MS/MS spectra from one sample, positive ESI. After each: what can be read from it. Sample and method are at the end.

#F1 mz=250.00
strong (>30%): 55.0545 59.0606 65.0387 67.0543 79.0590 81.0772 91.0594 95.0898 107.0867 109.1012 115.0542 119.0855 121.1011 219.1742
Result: Likely siloxane background ion. This scan alone may not settle the call. RT 883 s.

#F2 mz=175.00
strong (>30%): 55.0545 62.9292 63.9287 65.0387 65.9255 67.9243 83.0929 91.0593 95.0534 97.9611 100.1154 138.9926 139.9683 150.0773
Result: Likely inorganic or metal-containing ion. This scan alone may not settle the call. RT 444 s.

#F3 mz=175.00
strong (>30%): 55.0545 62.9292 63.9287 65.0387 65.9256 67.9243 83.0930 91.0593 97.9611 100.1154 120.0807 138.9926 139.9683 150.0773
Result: Likely inorganic or metal-containing ion. This scan alone may not settle the call. RT 446 s.

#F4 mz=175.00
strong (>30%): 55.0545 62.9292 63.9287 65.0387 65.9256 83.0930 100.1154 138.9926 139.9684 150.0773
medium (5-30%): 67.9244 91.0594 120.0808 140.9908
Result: Likely inorganic or metal-containing ion. This scan alone may not settle the call. RT 445 s.

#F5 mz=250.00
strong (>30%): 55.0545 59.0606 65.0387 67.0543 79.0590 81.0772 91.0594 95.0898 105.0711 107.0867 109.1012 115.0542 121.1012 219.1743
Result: Likely siloxane background ion. This scan alone may not settle the call. RT 882 s.

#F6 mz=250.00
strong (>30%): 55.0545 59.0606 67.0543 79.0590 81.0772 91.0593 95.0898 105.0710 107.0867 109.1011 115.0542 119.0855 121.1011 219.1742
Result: Likely siloxane background ion. This scan alone may not settle the call. RT 883 s.

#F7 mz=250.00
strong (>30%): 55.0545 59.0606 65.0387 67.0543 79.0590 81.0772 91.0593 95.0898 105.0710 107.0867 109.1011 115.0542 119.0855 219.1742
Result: Likely siloxane background ion. This scan alone may not settle the call. RT 882 s.

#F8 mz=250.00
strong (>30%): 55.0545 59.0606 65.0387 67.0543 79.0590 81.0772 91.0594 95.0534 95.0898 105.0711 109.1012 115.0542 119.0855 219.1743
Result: Likely siloxane background ion. This scan alone may not settle the call. RT 884 s.

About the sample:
Study organism: Air samples (PM2.5)
MS platform: Q Exactive HF-X
Run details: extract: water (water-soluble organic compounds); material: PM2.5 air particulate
Title: MCOH LC-Orbitrap HRMS ESI+ WSOC Dataset
Accession: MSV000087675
